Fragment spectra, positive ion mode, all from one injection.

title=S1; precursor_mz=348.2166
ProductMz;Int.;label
172.0852;4;
176.1214;4;
184.0745;4;
188.1023;7;
190.1183;4;
191.1259;5;
203.1010;4;
208.1210;4;
211.1094;5;
214.1214;13;C14H16NO+
215.1312;4;
217.1517;4;
223.1109;5;
225.0879;4;
226.0596;4;
226.1207;4;
227.1559;4;
228.1392;23;C15H18NO+
233.0877;4;
234.1561;5;
235.1135;5;
239.1756;5;
240.1213;4;
257.1682;5;
260.1189;4;
270.1841;67;C18H24NO+ (loss of C2H6O3)
271.1915;18;C15H27O4+ (loss of C5H3N)
272.1971;8;
283.1807;6;
298.1770;9;
298.2332;5;
302.9946;4;
316.1370;6;
316.1903;100;C19H26NO3+ (loss of CH4O)
317.1955;18;
346.3590;4;
$$$$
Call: C20H30NO4+; most likely C20H29NO4 as [M+H]+. No structure assigned. It comes off at 216 s.

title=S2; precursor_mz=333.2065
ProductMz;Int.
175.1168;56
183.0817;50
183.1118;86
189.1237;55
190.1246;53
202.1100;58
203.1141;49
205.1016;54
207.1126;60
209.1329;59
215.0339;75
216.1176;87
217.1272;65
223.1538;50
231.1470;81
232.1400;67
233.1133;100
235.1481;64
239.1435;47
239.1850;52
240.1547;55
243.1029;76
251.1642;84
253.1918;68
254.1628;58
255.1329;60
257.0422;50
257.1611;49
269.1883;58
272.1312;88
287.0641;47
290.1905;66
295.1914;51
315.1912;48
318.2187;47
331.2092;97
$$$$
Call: Ion formula probably C20H29O4+. Some main peaks are unassigned, so the spectrum may be mixed. It comes off at 241 s.

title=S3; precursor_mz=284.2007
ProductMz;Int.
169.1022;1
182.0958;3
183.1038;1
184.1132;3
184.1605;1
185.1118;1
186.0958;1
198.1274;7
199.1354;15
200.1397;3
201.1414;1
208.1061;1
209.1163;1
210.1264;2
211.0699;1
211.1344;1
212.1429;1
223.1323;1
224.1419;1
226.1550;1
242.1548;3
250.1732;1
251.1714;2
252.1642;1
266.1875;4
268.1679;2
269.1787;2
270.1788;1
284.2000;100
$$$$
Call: Precursor loses C3H6 to 242.1548. Ranked ion formulas (unconfirmed): C19H26NO+ (36% of fragment height). If right, neutral C19H25NO, [M+H]+. Assuming C19H26NO+: fragments: 242.1548 C16H20NO+, 212.1429 C15H18N+, 198.1274 C14H16N+, 182.0958 C13H12N+. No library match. It comes off at 261 s.

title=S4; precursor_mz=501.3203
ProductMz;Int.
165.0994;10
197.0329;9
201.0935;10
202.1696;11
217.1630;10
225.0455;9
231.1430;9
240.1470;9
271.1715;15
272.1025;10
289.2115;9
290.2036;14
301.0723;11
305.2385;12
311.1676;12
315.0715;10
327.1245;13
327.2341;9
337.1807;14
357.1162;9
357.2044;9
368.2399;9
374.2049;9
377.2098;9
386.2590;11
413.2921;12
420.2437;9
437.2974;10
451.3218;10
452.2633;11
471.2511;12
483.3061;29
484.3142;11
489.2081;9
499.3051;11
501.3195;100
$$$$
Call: Ion formula probably C30H45O6+. A better scan would help confirm this. It comes off at 272 s.

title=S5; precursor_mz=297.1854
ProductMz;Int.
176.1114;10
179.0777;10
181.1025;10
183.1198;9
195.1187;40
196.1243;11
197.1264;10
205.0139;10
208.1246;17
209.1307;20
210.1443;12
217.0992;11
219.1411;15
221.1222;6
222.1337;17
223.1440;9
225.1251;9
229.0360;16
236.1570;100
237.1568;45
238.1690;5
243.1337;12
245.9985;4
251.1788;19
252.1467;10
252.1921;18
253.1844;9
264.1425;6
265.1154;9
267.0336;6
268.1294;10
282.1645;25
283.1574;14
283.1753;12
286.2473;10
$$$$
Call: Ion formula probably C20H25O2+. Another ion of the same compound would help confirm this. It comes off at 280 s.

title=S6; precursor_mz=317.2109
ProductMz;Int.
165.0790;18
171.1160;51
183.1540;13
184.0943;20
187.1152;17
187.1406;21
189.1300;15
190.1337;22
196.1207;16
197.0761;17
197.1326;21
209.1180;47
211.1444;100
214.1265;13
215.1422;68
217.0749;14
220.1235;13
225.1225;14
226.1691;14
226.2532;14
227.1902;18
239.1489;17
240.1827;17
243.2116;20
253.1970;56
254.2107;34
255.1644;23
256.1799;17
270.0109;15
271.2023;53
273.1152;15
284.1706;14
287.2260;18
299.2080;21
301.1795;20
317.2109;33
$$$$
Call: C20H29O3+; most likely C20H28O3 as [M+H]+. No structure assigned. Some main peaks are unassigned, so the spectrum may be mixed. It comes off at 289 s.

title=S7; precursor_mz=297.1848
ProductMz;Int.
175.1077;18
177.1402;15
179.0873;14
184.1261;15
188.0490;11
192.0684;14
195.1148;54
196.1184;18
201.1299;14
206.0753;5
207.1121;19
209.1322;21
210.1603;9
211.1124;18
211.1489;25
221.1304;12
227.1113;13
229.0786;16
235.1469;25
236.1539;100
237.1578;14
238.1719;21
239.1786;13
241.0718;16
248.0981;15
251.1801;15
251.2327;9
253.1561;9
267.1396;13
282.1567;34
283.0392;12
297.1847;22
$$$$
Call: Ion formula probably C20H25O2+. It comes off at 292 s.

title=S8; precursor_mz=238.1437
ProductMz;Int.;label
178.1225;100;C11H16NO+ (loss of C2H4O2)
179.1283;11;
238.1434;16;precursor
$$$$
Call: C13H20NO3+; most likely C13H19NO3 as [M+H]+. No structure assigned. It comes off at 294 s.

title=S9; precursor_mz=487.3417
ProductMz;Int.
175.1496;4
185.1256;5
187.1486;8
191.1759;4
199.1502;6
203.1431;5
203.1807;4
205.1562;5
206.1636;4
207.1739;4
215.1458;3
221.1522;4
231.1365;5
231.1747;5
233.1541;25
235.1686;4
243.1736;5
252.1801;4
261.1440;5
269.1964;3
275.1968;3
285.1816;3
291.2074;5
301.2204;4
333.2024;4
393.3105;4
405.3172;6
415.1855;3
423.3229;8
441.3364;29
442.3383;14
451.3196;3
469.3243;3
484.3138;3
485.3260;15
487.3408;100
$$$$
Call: C30H47O5+; most likely C30H46O5 as [M+H]+. No structure assigned. It comes off at 327 s.

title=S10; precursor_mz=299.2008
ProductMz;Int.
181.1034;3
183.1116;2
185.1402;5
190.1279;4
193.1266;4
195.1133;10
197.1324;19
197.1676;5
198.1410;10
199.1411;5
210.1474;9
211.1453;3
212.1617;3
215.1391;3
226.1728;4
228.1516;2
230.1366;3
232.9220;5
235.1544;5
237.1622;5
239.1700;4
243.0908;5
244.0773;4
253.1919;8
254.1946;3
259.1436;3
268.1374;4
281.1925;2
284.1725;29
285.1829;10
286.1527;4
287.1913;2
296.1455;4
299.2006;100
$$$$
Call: Ion formula probably C20H27O2+. It comes off at 329 s.

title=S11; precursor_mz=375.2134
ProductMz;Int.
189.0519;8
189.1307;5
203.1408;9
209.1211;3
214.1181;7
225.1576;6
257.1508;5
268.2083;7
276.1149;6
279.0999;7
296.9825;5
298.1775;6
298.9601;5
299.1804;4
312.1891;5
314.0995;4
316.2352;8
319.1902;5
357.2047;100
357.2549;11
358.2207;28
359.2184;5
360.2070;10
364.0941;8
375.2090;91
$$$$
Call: No confident formula. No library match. It comes off at 335 s.

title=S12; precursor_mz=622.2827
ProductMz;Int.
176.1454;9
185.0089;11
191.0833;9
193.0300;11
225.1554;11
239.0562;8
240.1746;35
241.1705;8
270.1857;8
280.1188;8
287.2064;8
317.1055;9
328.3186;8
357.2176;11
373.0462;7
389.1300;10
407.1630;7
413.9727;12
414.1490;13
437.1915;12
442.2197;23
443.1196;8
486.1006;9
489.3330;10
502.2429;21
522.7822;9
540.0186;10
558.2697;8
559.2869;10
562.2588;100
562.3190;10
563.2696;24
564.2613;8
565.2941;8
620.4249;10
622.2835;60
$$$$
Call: Ion formula probably C29H45NNaO12+. A better scan would help confirm this. It comes off at 352 s.

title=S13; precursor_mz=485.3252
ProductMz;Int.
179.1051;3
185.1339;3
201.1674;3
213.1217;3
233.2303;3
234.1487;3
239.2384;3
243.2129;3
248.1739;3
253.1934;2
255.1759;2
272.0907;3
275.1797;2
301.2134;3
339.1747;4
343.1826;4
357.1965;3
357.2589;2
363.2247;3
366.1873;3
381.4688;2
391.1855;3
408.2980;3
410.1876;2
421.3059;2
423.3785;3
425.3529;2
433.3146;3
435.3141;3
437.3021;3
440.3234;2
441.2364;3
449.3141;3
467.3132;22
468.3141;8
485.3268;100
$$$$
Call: Ion formula probably C30H45O5+. It comes off at 355 s.

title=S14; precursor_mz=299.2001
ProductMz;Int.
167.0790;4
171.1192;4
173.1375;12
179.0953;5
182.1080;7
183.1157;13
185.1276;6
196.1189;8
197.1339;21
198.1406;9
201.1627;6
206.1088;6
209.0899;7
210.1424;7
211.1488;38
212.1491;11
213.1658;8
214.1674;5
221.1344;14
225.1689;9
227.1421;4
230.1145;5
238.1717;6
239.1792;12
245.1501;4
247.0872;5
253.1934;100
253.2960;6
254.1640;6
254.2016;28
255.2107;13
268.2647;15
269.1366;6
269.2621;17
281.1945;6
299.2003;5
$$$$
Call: The ion is C20H27O2+. A better scan would help confirm this. It comes off at 356 s.

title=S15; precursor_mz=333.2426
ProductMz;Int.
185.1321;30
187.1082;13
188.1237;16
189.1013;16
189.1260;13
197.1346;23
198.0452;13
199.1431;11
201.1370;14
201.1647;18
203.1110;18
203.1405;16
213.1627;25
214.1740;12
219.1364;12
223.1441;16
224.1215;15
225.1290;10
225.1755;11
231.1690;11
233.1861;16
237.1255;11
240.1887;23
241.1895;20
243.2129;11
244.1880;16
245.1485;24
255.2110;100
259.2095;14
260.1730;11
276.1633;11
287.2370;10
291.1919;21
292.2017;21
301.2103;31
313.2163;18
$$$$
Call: The ion is C21H33O3+. Some main peaks are unassigned, so the spectrum may be mixed. It comes off at 356 s.

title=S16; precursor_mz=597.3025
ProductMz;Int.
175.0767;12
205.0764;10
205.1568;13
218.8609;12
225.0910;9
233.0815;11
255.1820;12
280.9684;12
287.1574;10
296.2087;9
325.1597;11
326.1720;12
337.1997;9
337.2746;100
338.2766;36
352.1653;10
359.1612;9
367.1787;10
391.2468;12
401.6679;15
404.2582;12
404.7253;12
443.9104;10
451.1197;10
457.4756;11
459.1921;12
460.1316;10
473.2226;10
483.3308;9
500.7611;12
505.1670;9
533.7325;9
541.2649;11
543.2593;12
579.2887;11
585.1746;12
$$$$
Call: Ion formula probably C27H50O12P+. A better scan would help confirm this. It comes off at 359 s.

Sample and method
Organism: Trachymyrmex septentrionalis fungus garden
Instrument: maXis
Run details: extract: dichloromethane/methanol; material: fungus garden; method: C18 reversed phase, ESI, maXis Q-TOF
Project: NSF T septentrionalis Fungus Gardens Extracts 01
